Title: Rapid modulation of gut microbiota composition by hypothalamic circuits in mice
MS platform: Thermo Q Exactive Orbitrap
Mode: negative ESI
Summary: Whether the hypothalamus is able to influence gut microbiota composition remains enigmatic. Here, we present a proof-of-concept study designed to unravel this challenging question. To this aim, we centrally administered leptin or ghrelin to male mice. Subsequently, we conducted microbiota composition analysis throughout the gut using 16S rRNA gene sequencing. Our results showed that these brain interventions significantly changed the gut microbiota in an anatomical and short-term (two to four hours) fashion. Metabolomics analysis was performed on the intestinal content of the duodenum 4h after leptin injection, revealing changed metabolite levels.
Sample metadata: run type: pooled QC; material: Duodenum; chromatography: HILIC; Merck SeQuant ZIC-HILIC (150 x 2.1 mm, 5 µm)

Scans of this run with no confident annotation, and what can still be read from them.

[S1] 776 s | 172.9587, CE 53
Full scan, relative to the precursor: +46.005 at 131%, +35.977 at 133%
154.9488 100 C2H3O4S2- loss of H2O
76.9704 21 CHO2S- loss of CH4O3S
172.9584 8 C2H5O5S2- precursor
64.8952 4
What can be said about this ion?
Best ion formula, uncertain: C2H5O5S2-. This ion alone may not settle the call.

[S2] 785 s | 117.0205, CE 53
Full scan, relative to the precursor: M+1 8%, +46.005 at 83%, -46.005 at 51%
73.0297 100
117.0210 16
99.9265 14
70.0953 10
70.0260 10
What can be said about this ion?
Best ion formula, uncertain: C5HN4-. This ion alone may not settle the call.

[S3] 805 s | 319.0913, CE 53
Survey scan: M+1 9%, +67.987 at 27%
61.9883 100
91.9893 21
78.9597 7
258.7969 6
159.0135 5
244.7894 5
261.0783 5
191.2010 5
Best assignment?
Ranked ion formulas (unconfirmed): C8H20N2O9P-, score 0.53. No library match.

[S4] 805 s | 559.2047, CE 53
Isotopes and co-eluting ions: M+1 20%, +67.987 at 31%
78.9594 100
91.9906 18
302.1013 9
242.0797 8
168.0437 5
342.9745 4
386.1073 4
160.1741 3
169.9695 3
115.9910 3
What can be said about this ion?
No formula scored well. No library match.

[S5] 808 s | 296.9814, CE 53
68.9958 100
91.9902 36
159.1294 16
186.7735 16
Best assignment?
Best ion formula, uncertain: C5H4F6NaO6-. This ion alone may not settle the call.

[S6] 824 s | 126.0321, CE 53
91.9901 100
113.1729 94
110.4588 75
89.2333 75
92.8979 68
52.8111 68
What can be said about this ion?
Best ion formula, uncertain: C2H9NO3P-. May be an in-source fragment. Much of the strong signal is not assigned to this ion.

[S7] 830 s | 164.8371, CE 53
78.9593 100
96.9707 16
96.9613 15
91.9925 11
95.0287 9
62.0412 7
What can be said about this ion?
Likely inorganic or metal-containing ion. The spectrum may be mixed.

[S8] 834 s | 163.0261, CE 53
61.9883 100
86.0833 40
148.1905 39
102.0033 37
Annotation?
Best ion formula, uncertain: C6H3N4O2-. Much of the strong signal is not assigned to this ion. The spectrum may be mixed.

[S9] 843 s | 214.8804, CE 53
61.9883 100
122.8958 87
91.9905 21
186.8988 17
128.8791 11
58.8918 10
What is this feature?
Likely inorganic or metal-containing ion.

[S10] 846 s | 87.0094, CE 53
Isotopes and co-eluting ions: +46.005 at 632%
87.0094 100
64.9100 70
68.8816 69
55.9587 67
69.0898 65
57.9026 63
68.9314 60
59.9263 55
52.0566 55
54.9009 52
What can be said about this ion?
Likely inorganic or metal-containing ion.

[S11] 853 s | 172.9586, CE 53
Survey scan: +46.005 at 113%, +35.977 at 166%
154.9486 100 C2H3O4S2- loss of H2O
76.9707 22 CHO2S- loss of CH4O3S
91.9911 7
130.8900 6
What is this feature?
Likely formula C2H6O5S2 ([M-H]-, ion C2H5O5S2-). This ion alone may not settle the call.

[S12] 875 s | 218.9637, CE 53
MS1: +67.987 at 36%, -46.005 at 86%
154.9485 100 C2H3O4S2- loss of CH2O2 + H2O
76.9703 14 CHO2S-
172.9592 13 C2H5O5S2- loss of CH2O2
68.9958 10
54.0522 6
Annotation?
Best ion formula, uncertain: C3H7O7S2-.

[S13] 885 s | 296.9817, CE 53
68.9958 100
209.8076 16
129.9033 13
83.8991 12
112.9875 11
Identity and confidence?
Best ion formula, uncertain: C5H4F6NaO6-. This ion alone may not settle the call.

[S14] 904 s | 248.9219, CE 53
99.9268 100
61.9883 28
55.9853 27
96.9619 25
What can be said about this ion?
Likely inorganic or metal-containing ion.

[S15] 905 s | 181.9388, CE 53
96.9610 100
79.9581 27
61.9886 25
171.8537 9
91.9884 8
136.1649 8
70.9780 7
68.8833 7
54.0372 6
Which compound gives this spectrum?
Likely inorganic or metal-containing ion.

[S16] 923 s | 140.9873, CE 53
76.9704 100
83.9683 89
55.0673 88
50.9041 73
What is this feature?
Likely inorganic or metal-containing ion.

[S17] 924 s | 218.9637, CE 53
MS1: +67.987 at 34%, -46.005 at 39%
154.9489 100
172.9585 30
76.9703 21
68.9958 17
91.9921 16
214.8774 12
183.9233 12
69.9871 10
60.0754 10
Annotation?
Mass differences fit CH2O2 to 172.9585, CH2O2 + H2O to 154.9489. No formula scored well. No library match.

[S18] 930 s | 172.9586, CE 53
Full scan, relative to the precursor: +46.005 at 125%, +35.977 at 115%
154.9487 100 C2H3O4S2- loss of H2O
76.9704 28 CHO2S- loss of CH4O3S
172.9581 12 C2H5O5S2- precursor
96.0219 9
What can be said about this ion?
Best ion formula, uncertain: C2H5O5S2-. This ion alone may not settle the call.

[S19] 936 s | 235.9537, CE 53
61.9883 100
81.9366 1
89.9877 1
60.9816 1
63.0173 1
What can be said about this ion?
Ranked ion formulas (unconfirmed): C5H3ClN3O4S-, score 0.08. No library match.

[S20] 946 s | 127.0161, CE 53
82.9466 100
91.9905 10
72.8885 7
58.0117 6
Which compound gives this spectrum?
Likely inorganic or metal-containing ion. The spectrum may be mixed.

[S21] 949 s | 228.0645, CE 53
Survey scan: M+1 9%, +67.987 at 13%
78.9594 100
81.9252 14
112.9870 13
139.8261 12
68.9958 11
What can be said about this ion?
Ranked ion formulas (unconfirmed): C6H15NO6P-, score 0.13. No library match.

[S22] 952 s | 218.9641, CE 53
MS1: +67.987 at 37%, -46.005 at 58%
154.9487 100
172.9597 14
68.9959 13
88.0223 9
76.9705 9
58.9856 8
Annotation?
Likely inorganic or metal-containing ion. This scan alone may not settle the call.

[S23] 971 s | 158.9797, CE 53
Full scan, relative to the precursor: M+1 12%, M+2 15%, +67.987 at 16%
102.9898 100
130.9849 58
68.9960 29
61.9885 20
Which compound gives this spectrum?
Likely magnesium adduct ion: MgC3H3O6-.

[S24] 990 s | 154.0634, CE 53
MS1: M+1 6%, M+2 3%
93.0466 100 C5H5N2- loss of CH3NO2
154.0635 71 C6H8N3O2- precursor
80.0384 22 C4H4N2-•
67.0303 19 C3H3N2- loss of C3H5NO2
137.0369 16
91.9923 16
90.8638 14
What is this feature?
Tentatively histidine, NC(Cc1c[nH]cn1)C(=O)O or a related isomer (C6H9N3O2, [M-H]-).
Candidates for C6H9N3O2 [M-H]-, with the chance of each: 39% histidine, NC(Cc1c[nH]cn1)C(=O)O; 61% not listed

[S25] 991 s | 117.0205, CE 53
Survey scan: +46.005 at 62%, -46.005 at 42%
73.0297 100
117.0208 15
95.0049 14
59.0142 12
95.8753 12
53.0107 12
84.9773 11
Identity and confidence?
Mass differences fit CO2 to 73.0297. Fragments with one fitting formula: 73.0297 C3H5O2-, 59.0142 C2H3O2-. No formula scored well. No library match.

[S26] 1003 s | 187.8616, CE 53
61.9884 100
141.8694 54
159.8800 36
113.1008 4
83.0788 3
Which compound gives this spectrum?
Likely inorganic or metal-containing ion. This scan alone may not settle the call.

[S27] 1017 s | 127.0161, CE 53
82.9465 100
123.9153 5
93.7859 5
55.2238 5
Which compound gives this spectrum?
Likely inorganic or metal-containing ion. This scan alone may not settle the call. The spectrum may be mixed.

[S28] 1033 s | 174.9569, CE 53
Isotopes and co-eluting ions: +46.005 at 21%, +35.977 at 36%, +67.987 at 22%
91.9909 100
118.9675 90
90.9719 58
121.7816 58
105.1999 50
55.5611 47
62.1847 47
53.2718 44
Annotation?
Likely inorganic or metal-containing ion. This scan alone may not settle the call.

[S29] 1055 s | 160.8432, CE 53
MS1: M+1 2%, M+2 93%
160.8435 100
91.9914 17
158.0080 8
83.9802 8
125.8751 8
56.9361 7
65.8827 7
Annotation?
Likely inorganic or metal-containing ion.

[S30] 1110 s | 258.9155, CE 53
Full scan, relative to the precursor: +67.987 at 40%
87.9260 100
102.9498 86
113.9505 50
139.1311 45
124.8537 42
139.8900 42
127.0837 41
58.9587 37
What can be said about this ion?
Likely inorganic or metal-containing ion.
